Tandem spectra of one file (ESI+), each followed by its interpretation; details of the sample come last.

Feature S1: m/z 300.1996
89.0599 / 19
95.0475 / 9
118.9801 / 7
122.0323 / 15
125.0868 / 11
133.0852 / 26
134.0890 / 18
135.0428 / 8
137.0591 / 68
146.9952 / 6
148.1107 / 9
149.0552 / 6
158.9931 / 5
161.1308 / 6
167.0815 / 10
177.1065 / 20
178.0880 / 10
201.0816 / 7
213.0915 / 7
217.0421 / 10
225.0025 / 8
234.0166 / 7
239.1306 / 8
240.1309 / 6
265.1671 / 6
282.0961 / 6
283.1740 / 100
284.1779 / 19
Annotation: Best ion formula, uncertain: C16H30NO2S+. A better scan would help confirm this. tR 99 s.

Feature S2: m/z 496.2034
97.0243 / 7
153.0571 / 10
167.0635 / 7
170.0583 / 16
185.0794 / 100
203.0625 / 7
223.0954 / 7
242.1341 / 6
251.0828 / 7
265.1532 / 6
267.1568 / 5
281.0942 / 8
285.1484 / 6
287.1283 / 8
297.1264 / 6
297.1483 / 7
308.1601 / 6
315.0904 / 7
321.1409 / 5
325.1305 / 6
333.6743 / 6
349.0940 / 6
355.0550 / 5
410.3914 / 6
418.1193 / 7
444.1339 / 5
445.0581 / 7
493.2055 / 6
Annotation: Composition C20H34NO13+; not identified further. A better scan would help confirm this. tR 101 s.

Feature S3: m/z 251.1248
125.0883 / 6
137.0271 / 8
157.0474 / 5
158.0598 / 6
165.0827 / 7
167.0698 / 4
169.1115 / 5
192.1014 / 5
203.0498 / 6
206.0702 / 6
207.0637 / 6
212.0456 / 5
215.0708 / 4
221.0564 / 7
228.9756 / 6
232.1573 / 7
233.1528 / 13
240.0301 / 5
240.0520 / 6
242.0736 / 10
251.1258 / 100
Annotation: Composition C12H20NaO4+; not identified further. A better scan would help confirm this. tR 102 s.

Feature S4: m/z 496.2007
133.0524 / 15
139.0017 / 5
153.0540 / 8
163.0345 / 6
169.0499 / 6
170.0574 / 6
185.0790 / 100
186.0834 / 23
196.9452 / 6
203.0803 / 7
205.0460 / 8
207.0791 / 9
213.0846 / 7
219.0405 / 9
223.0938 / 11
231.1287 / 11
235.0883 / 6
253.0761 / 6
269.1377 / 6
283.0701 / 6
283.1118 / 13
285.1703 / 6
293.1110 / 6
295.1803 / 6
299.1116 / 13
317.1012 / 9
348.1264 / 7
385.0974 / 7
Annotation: Composition C20H34NO13+; not identified further. A better scan would help confirm this. Much of the strong signal is not assigned to this ion. tR 102 s.

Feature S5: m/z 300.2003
85.0664 / 7
89.0581 / 42
95.0507 / 11
135.0419 / 7
137.0594 / 97 = C8H9O2+
139.0722 / 7
153.0686 / 7
158.0887 / 7
167.1030 / 7
169.0445 / 10
170.9817 / 10
177.1108 / 23
185.1104 / 7
195.0256 / 9
198.0491 / 7
198.0751 / 7
205.0780 / 7
213.0947 / 16
217.0715 / 7
223.0061 / 7
224.1390 / 7
232.0750 / 7
238.1045 / 8
253.0730 / 7
268.0702 / 20
281.1323 / 8
283.1735 / 100 = C12H27O7+
284.1800 / 27
Annotation: Tentatively Hexaethylene glycol, OCCOCCOCCOCCOCCOCCO or a related isomer (C12H26O7, [M+NH4]+). A better scan would help confirm this. tR 102 s.
Candidates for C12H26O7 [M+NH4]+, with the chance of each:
- Hexaethylene glycol, OCCOCCOCCOCCOCCOCCO, p=36%
- other, p=64%

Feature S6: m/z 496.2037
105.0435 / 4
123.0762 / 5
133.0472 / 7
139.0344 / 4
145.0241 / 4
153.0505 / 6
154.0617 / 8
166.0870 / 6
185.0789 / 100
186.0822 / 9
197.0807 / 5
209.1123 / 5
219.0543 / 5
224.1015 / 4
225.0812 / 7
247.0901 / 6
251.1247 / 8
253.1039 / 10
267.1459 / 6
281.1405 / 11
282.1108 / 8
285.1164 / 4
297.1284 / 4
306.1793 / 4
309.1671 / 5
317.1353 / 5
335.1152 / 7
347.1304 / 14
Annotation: Best ion formula, uncertain: C20H34NO13+. Much of the strong signal is not assigned to this ion. tR 104 s.

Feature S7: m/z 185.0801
79.0560 / 4
96.0904 / 5
99.0804 / 3 = C6H11O+
101.0570 / 2
110.0355 / 4
111.0376 / 3
115.9616 / 3
123.0823 / 8
125.0223 / 3 = C6H5O3+
125.0595 / 22 = C7H9O2+
139.0387 / 14 = C7H7O3+
139.0738 / 3
140.0441 / 3
143.0334 / 4 = C6H7O4+
149.0543 / 3
151.0777 / 7
151.1144 / 3
153.0537 / 47 = C8H9O3+
154.0598 / 28
155.0031 / 3
155.0315 / 4
161.0225 / 3
162.0724 / 4
166.0929 / 3
167.0735 / 5
167.1124 / 3
170.0581 / 12
185.0804 / 100 = precursor
Annotation: Tentatively 3,4,5-Trimethoxyphenol, COc1cc(O)cc(OC)c1OC or a related isomer (C9H12O4, [M+H]+). Class: Phenols. A better scan would help confirm this. tR 107 s.
Candidates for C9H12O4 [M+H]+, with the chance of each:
- 3,4,5-Trimethoxyphenol, COc1cc(O)cc(OC)c1OC, p=21%
- 2,4,5-trimethoxyphenol, COc1cc(OC)c(OC)cc1O, p=5%
- 2,3,5-trimethoxyphenol, COc1cc(O)c(OC)c(OC)c1, p=4%
- other, p=70%

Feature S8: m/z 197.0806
85.0639 / 6 = C5H9O+
125.0586 / 40 = C7H9O2+
135.0787 / 12
138.1406 / 6
149.0569 / 7
150.0908 / 6
151.0394 / 100 = C8H7O3+
151.0783 / 6
152.0430 / 8
153.1017 / 5
163.0724 / 4
165.0494 / 6
179.0695 / 19 = C10H11O3+
181.0818 / 17
183.0594 / 5
190.9585 / 8
197.0804 / 94 = precursor
Annotation: C10H13O4+; most likely C10H12O4 as [M+H]+. No structure assigned. Class: Organooxygen compounds. A better scan would help confirm this. tR 108 s.
Candidates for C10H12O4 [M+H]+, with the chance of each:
- beta-Hydroxypropiovanillone, COc1cc(C(=O)CCO)ccc1O, p=11%
- other, p=89%

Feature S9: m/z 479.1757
115.0387 / 13 = C5H7O3+
124.0514 / 14 = C7H8O2+•
133.0505 / 27
153.0560 / 12
163.0615 / 15
167.0694 / 13 = C9H11O3+
170.0604 / 15
177.0478 / 10
179.0409 / 15
182.0573 / 33 = C9H10O4+•
185.0799 / 100 = C9H13O4+
191.0696 / 13 = C11H11O3+
194.0581 / 35
197.0804 / 42 = C10H13O4+
209.0795 / 89 = C11H13O4+
210.0812 / 10
227.0907 / 60 = C11H15O5+
237.1027 / 13
251.0918 / 14 = C13H15O5+
251.1244 / 39
263.0912 / 19 = C14H15O5+
267.1199 / 16
281.1016 / 77 = C14H17O6+
282.0978 / 12
299.1100 / 51
311.1112 / 47 = C15H19O7+
317.1250 / 20
354.1257 / 13
Annotation: Likely Kelampayoside A, COc1cc(OC2OC(COC3OCC(O)(CO)C3O)C(O)C(O)C2O)cc(OC)c1OC or a close isomer (C20H30O13, [M+H]+). Class: Organooxygen compounds. tR 112 s.
Candidates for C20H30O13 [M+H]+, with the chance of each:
- Kelampayoside A, COc1cc(OC2OC(COC3OCC(O)(CO)C3O)C(O)C(O)C2O)cc(OC)c1OC, p=23%
- COc1cc(OC2OC(COC3OCC(O)C(O)C3O)C(O)C(O)C2O)cc(OC)c1OC, p=3%
- other, p=74%

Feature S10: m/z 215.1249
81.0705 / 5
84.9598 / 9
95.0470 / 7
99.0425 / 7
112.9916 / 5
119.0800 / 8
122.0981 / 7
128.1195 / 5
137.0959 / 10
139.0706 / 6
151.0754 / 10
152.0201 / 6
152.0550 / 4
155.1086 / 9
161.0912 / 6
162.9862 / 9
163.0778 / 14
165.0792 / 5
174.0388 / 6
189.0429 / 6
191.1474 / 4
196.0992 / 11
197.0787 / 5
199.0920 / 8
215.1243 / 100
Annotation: Best ion formula, uncertain: C7H15N6O2+. The call may need more than this one scan. tR 116 s.

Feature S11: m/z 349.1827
79.0161 / 2
125.0610 / 10
139.0397 / 7
153.0534 / 16 = C8H9O3+
154.0608 / 17
155.0292 / 3
165.0499 / 2
170.0585 / 4
170.9187 / 2
185.0803 / 95 = C9H13O4+
185.1483 / 2
186.0848 / 16
187.0871 / 4
194.0614 / 2
251.0948 / 2
267.1022 / 4
269.1130 / 2
273.1059 / 3
283.1414 / 2
294.1226 / 6
296.1912 / 2
349.1844 / 100 = precursor
Annotation: Tentatively heptaethylene glycol, OCCOCCOCCOCCOCCOCCOCCO or a related isomer (C14H30O8, [M+Na]+). Another ion of the same compound would help confirm this. tR 118 s.

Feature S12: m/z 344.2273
89.0577 / 20
103.0400 / 4
123.0429 / 5 = C7H7O2+
125.0583 / 9
129.0541 / 4 = C6H9O3+
133.0829 / 20
139.0383 / 6 = C7H7O3+
145.0553 / 6
153.0530 / 37
154.0614 / 7
170.0587 / 9
177.1128 / 4 = C8H17O4+
178.9932 / 4
179.0759 / 3
185.0805 / 100 = C9H13O4+
187.0962 / 4
196.0507 / 4
210.0786 / 4
211.0736 / 9
224.0486 / 4
248.0967 / 4
252.0942 / 4
259.0667 / 3
281.0829 / 4
327.2006 / 44 = C14H31O8+
328.1996 / 5
342.2359 / 3
344.2274 / 4 = precursor
Annotation: Tentatively heptaethylene glycol, OCCOCCOCCOCCOCCOCCOCCO (C14H30O8, [M+NH4]+). A better scan would help confirm this. tR 119 s.
Candidates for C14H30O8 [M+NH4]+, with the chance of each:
- heptaethylene glycol, OCCOCCOCCOCCOCCOCCOCCO, p=54%
- other, p=46%

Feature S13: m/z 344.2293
89.0597 / 16 = C4H9O2+ from *CCOCCO
133.0843 / 33
134.0958 / 4
140.0458 / 4
149.0941 / 4
150.0280 / 4
153.0536 / 39 = C8H9O3+
154.0619 / 5
155.0327 / 4 = C7H7O4+
170.0574 / 9
177.1082 / 6
183.0883 / 5
185.0814 / 100 = C9H13O4+
197.0647 / 4
199.0708 / 4
211.0730 / 6
221.1331 / 4
239.1602 / 5
243.1026 / 4
283.0215 / 4
283.1724 / 6
290.2173 / 4
295.1238 / 5
327.1211 / 5
327.1998 / 65 = C14H31O8+
328.2167 / 6
334.1631 / 4
344.2316 / 8
Annotation: Likely heptaethylene glycol, OCCOCCOCCOCCOCCOCCOCCO (C14H30O8, [M+NH4]+). Class: Organooxygen compounds. tR 119 s.
Candidates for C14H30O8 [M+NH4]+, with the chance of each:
- heptaethylene glycol, OCCOCCOCCOCCOCCOCCOCCO, p=85%
- other, p=15%

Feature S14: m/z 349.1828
125.0587 / 4 = C7H9O2+
127.0395 / 2
139.0370 / 2
153.0527 / 14
154.0596 / 7
170.0545 / 2
185.0803 / 57 = C9H13O4+
186.0853 / 7
211.0781 / 2
268.0701 / 1
311.1323 / 2
349.1832 / 100 = precursor
Annotation: Likely heptaethylene glycol, OCCOCCOCCOCCOCCOCCOCCO or a close isomer (C14H30O8, [M+Na]+). Another ion of the same compound would help confirm this. tR 120 s.

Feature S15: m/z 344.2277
89.0585 / 28
125.0603 / 13 = C7H9O2+
133.0838 / 14
146.1005 / 4
153.0538 / 50 = C8H9O3+
154.0595 / 8
170.0537 / 11
177.1112 / 12 = C8H17O4+
185.0803 / 100 = C9H13O4+
186.0842 / 4
194.0410 / 6
201.1174 / 4
211.0758 / 6
211.1096 / 5
215.0609 / 4
221.1337 / 4
227.0941 / 5
243.1250 / 4
252.0830 / 4
265.1671 / 5
275.1150 / 6
327.1503 / 6
327.2014 / 95 = C14H31O8+
328.2025 / 7
328.2261 / 8
329.1463 / 4
342.2606 / 5
344.2290 / 5 = precursor
Annotation: Tentatively heptaethylene glycol, OCCOCCOCCOCCOCCOCCOCCO (C14H30O8, [M+NH4]+). A better scan would help confirm this. tR 121 s.
Candidates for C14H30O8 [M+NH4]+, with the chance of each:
- heptaethylene glycol, OCCOCCOCCOCCOCCOCCOCCO, p=54%
- other, p=46%

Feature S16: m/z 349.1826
85.0420 / 1
125.0580 / 2 = C5H10NaO2+
153.0545 / 6 = C8H9O3+
154.0621 / 4 = C8H10O3+•
170.0580 / 1
185.0800 / 30 = C9H13O4+
186.0838 / 4
194.0620 / 1
197.0826 / 1
211.0535 / 1
235.0717 / 1
262.1028 / 1
262.1447 / 1
293.1252 / 1
311.1295 / 1
347.1363 / 1
349.1826 / 100 = precursor
Annotation: Tentatively heptaethylene glycol, OCCOCCOCCOCCOCCOCCOCCO (C14H30O8, [M+Na]+). Another ion of the same compound would help confirm this. tR 122 s.

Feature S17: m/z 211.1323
95.0482 / 38 = C6H7O+
99.0442 / 100 = C5H7O2+
107.0496 / 11 = C7H7O+
109.0647 / 12 = C7H9O+
117.0864 / 9
125.9855 / 7
133.1068 / 9
134.0627 / 7
135.0743 / 8
142.9597 / 7
149.0663 / 11
151.1114 / 40 = C10H15O+
153.0937 / 71
154.0904 / 5
165.0937 / 8
167.0646 / 11
167.1038 / 8
169.1203 / 49
179.0533 / 12
193.1188 / 9
194.0638 / 16
195.0525 / 5
211.1334 / 67 = precursor
Annotation: C12H19O3+; most likely C12H18O3 as [M+H]+. No structure assigned. A better scan would help confirm this. tR 122 s.

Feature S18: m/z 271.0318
92.0494 / 6 = C6H6N+ from *c1ccc(N)cc1
93.0531 / 2
95.0854 / 2
108.0430 / 16 = C4H4N4+•
110.0606 / 4 = C6H8NO+
116.0271 / 3
149.0611 / 2
156.0106 / 100 = C6H6NO2S+ from *S(=O)(=O)c1ccc(N)cc1
157.0158 / 5
157.1098 / 2
165.0650 / 2
170.0802 / 2
181.0398 / 3
187.0970 / 2
189.0549 / 2
193.0615 / 2
199.0694 / 4
210.0473 / 3
210.0900 / 2
219.1041 / 2
225.1098 / 2
250.0128 / 3
253.1358 / 2
253.2076 / 2
263.0982 / 2
268.1323 / 3
269.1375 / 5
271.0327 / 49 = precursor
Annotation: Likely sulfamethizole, Cc1nnc(NS(=O)(=O)c2ccc(N)cc2)s1 (C9H10N4O2S2, [M+H]+). Class: Benzene and substituted derivatives. tR 123 s.
Candidates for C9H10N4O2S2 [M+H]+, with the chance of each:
- sulfamethizole, Cc1nnc(NS(=O)(=O)c2ccc(N)cc2)s1, p=88%
- other, p=12%

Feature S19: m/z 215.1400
85.0396 / 5 = C3H5N2O+
95.0862 / 7 = C7H11+
98.0565 / 4
99.0401 / 2
109.1003 / 10 = C8H13+
125.0988 / 3
126.0960 / 3
127.1225 / 3 = C7H15N2+
128.0127 / 3
130.1090 / 3
137.0995 / 8
146.0566 / 6
147.0641 / 4
150.9753 / 3
154.1258 / 3
155.0844 / 3
155.1058 / 41 = C9H15O2+
156.1119 / 5
168.0690 / 4
172.1368 / 3
184.1350 / 4
193.0511 / 3
198.1507 / 5
203.0713 / 2
215.1371 / 100 = precursor
Annotation: Best ion formula, uncertain: C10H19N2O3+. A better scan would help confirm this. tR 124 s.
Candidates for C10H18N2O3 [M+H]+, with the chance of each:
- Dethiobiotin, CC1NC(=O)NC1CCCCCC(=O)O, p=18%
- other, p=82%
